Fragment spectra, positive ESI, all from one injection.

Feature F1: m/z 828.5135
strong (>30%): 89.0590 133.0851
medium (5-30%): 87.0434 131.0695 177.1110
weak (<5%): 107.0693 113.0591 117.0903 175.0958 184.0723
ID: Tentatively OCCOCCOCCOCCOCCOCCOCCOCCOCCOCCOCCOCCOCCOCCOCCOCCOCCOCCO (C36H74O19, [M+NH4]+). Class: Organooxygen compounds. Estimated probability 0.70. tR 4.8 min.
Annotated peaks: 177.1110 C8H17O4+; 133.0851 C6H13O3+; 131.0695 C6H11O3+; 89.0590 C4H9O2+; 87.0434 C4H7O2+
Possible structures for C36H74O19 [M+NH4]+ (probability): OCCOCCOCCOCCOCCOCCOCCOCCOCCOCCOCCOCCOCCOCCOCCOCCOCCOCCO 70%; something else 30%

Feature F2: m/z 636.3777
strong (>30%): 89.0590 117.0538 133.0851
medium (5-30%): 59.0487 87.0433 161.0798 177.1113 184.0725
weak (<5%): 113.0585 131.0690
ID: [M+NH4]+ of C27H54O15, probably COC(=O)COCCOCCOCCOCCOCCOCCOCCOCCOCCOCCOCCOCCO. Class: Carboxylic acids and derivatives. Estimated probability 0.74. tR 4.8 min.
Annotated peaks: 177.1113 C8H17O4+ (piece *CCOCCOCCOCCO); 161.0798 C7H13O4+; 133.0851 C6H13O3+ (piece *CCOCCOCCO); 131.0690 C6H11O3+; 117.0538 C5H9O3+; 89.0590 C4H9O2+ (piece *CCOCCO); 87.0433 C4H7O2+; 59.0487 C3H7O+
Possible structures for C27H54O15 [M+NH4]+ (probability): COC(=O)COCCOCCOCCOCCOCCOCCOCCOCCOCCOCCOCCOCCO 74%; O=C(O)CCOCCOCCOCCOCCOCCOCCOCCOCCOCCOCCOCCOCCO 6%; something else 20%

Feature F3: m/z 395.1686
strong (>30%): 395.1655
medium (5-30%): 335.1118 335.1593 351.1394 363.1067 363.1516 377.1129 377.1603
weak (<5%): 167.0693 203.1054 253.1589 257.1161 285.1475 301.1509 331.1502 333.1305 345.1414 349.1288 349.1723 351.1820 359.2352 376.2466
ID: Ion formula C20H27O8+; adduct and structure open. A better scan would help confirm this. tR 4.8 min.

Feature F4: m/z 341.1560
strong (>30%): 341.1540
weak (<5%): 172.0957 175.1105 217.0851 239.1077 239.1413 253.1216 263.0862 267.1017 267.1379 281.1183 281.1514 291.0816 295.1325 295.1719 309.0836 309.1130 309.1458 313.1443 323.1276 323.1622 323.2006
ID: Tentative composition C15H26NaO7+. This ion alone may not settle the call. tR 4.9 min.

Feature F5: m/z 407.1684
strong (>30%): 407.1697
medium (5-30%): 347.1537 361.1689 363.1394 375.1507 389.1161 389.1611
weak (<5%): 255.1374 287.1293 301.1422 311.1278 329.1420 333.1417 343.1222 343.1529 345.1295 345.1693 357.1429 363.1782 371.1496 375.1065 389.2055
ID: Mass differences fit CO2 to 363.1782. Formula: undetermined. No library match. tR 4.9 min.

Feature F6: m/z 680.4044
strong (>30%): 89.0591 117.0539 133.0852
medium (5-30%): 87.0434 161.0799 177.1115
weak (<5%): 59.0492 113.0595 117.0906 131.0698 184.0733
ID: Tentatively COC(=O)COCCOCCOCCOCCOCCOCCOCCOCCOCCOCCOCCOCCOCCO (C29H58O16, [M+NH4]+). Class: Carboxylic acids and derivatives. Estimated probability 0.68. tR 4.9 min.
Annotated peaks: 177.1115 C8H17O4+; 161.0799 C7H13O4+; 133.0852 C6H13O3+; 117.0539 C5H9O3+; 89.0591 C4H9O2+; 87.0434 C4H7O2+; 59.0492 C3H7O+
Possible structures for C29H58O16 [M+NH4]+ (probability): COC(=O)COCCOCCOCCOCCOCCOCCOCCOCCOCCOCCOCCOCCOCCO 68%; O=C(O)CCOCCOCCOCCOCCOCCOCCOCCOCCOCCOCCOCCOCCOCCO 3%; something else 29%

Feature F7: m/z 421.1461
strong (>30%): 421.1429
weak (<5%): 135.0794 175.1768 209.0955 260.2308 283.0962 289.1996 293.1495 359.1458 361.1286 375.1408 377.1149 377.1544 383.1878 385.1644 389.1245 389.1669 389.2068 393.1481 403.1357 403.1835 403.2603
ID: Mass differences fit CO2 to 377.1544, CH2O2 to 375.1408. By mass alone: 135.0794 C9H11O+. Formula: undetermined. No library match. tR 4.9 min.

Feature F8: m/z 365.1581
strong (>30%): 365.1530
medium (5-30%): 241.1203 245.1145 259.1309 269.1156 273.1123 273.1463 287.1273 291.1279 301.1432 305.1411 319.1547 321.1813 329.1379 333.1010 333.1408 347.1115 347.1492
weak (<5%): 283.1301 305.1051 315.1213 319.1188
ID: Formula: undetermined. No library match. tR 5.0 min.

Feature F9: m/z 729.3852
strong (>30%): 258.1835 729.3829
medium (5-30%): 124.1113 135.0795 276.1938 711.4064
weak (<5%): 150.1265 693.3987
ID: Tentative composition C31H62NaO17+. A better scan would help confirm this. tR 5.0 min.

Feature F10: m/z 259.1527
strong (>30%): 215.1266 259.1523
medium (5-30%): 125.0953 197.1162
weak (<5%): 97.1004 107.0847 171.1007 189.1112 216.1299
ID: [M+H]+ of C13H22O5; a weak lead is 1,4,7-trioxacyclohexadecane-8,16-dione, O=C1CCCCCCCC(=O)OCCOCCO1 or something close to it. Estimated probability 0.51. tR 5.1 min.
Annotated peaks: 259.1523 C13H23O5+ precursor; 215.1266 C11H19O4+ (loss of C2H4O); 197.1162 C11H17O3+ (loss of C2H6O2); 125.0953 C8H13O+; 97.1004 C7H13+
Possible structures (probability): 1,4,7-trioxacyclohexadecane-8,16-dione, O=C1CCCCCCCC(=O)OCCOCCO1 as [M+H]+ 36%; 9-[2-(2-hydroxyethoxy)ethoxy]-9-oxononanoic acid, O=C(O)CCCCCCCC(=O)OCCOCCO as [M+H-H2O]+ 5%; bis(2-hydroxyethyl) nonanedioate, O=C(CCCCCCCC(=O)OCCO)OCCO as [M+H-H2O]+ 4%; something else 55%

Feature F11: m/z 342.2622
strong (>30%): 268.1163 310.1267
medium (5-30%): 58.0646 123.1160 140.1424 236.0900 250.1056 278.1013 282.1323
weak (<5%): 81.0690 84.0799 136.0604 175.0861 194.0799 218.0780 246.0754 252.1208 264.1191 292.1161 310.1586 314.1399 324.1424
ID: By mass alone: 140.1424 C9H18N+, 123.1160 C9H15+, 58.0646 C3H8N+. Formula: undetermined. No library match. tR 5.1 min.

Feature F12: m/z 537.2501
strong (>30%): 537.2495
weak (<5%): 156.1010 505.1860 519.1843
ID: Ion formula C22H42NaO13+; adduct and structure open. This ion alone may not settle the call. tR 5.1 min.

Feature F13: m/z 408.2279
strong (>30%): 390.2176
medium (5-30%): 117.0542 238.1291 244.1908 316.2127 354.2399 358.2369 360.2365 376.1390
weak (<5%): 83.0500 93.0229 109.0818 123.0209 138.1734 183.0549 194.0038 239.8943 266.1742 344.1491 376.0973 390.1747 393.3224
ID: Ion C23H35ClNO3+, likely [M+H]+ of C23H34ClNO3; structure open. A better scan would help confirm this. Estimated probability 0.75. tR 5.1 min.
Annotated peaks: 390.2176 C23H33ClNO2+ (loss of H2O); 354.2399 C23H32NO2+ (loss of H3ClO); 266.1742 C15H24NO3+; 117.0542 C5H9O3+
Possible structures for C23H34ClNO3 [M+H]+ (probability): Pinnarine, CC1=CCC2CCCC3(CCCC3C(C)C=CC(O)C=C(Cl)CCOC1=O)N2 8%; CCCCCC(O)c1ccc(N2CCC(Cl)C2CC=CCCCC(=O)O)cc1 6%; something else 86%

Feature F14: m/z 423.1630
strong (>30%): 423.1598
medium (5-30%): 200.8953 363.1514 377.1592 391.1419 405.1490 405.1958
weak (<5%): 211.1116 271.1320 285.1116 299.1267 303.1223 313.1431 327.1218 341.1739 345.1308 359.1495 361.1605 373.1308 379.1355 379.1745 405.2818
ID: Tentative composition C21H27O9+. tR 5.1 min.

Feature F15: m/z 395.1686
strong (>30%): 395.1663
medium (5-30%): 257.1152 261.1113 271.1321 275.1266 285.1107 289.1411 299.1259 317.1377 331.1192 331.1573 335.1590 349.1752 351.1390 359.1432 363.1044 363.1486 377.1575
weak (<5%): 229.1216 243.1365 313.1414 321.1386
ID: Ion C20H27O8+, likely [M+H]+ of C20H26O8; structure open. Estimated probability 0.89. tR 5.2 min.
Annotated peaks: 395.1663 C20H27O8+ precursor; 377.1575 C20H25O7+ (loss of H2O); 313.1414 C19H21O4+ (loss of CH6O4); 299.1259 C18H19O4+ (loss of C2H8O4); 289.1411 C17H21O4+; 285.1107 C17H17O4+; 275.1266 C16H19O4+; 261.1113 C15H17O4+; 257.1152 C16H17O3+; 243.1365 C16H19O2+; 229.1216 C15H17O2+

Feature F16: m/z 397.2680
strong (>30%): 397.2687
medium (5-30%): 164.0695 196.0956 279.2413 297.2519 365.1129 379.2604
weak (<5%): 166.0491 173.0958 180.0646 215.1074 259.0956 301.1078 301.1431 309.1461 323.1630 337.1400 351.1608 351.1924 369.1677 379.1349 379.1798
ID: Tentative composition C21H37N2O5+. A better scan would help confirm this. Estimated probability 0.82. tR 5.2 min.
Annotated peaks: 397.2687 C21H37N2O5+ precursor; 297.2519 C17H33N2O2+; 279.2413 C17H31N2O+; 196.0956 C10H14NO3+; 180.0646 C9H10NO3+; 173.0958 C12H13O+; 166.0491 C8H8NO3+; 164.0695 C9H10NO2+

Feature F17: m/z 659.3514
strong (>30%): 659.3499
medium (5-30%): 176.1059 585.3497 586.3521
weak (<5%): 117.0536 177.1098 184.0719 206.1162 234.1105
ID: Mass differences fit C2H2O3 to 585.3497. By mass alone: 117.0536 C5H9O3+. Formula: undetermined. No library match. tR 5.2 min.

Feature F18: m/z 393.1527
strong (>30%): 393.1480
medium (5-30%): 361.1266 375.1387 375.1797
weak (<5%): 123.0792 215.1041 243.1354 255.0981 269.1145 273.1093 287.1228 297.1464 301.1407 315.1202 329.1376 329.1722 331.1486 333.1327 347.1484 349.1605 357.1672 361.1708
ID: Mass differences fit CH4O to 361.1266. By mass alone: 123.0792 C8H11O+. Formula: undetermined. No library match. tR 5.3 min.

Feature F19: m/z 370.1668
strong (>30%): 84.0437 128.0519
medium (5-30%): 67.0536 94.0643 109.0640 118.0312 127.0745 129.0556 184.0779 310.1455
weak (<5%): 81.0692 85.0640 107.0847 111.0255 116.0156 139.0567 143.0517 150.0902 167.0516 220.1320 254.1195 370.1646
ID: Ion C18H28NO5S+, likely [M+H]+ of C18H27NO5S; structure open. Estimated probability 0.84. tR 5.3 min.
Annotated peaks: 370.1646 C18H28NO5S+ precursor; 310.1455 C16H24NO3S+ (loss of C2H4O2); 254.1195 C13H20NO2S+; 220.1320 C13H18NO2+; 184.0779 C9H14NOS+; 167.0516 C9H11OS+; 128.0519 C6H10NS+; 127.0745 C7H11O2+; 118.0312 C4H8NOS+; 116.0156 C4H6NOS+; 109.0640 C7H9O+; 94.0643 C6H8N+; 84.0437 C4H6NO+; 67.0536 C5H7+

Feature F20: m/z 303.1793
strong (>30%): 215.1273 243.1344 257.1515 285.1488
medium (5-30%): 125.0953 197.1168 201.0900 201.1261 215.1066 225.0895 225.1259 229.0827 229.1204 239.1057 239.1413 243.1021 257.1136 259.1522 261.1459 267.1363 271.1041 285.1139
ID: Ion formula C15H27O6+; adduct and structure open. A better scan would help confirm this. tR 5.3 min.

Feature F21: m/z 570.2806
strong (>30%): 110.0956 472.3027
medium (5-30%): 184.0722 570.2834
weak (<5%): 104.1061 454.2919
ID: Mass differences fit H3PO4 to 472.3027. By mass alone: 110.0956 C7H12N+. Formula: undetermined. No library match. tR 5.3 min.

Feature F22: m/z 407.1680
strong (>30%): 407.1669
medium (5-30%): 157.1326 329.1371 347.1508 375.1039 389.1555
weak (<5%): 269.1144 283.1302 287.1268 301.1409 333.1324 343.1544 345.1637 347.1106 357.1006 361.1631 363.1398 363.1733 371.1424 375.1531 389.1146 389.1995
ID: Tentative composition C21H27O8+. tR 5.4 min.

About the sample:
Source given for the study: environmental samples
Instrument: LTQ Orbitrap Elite
This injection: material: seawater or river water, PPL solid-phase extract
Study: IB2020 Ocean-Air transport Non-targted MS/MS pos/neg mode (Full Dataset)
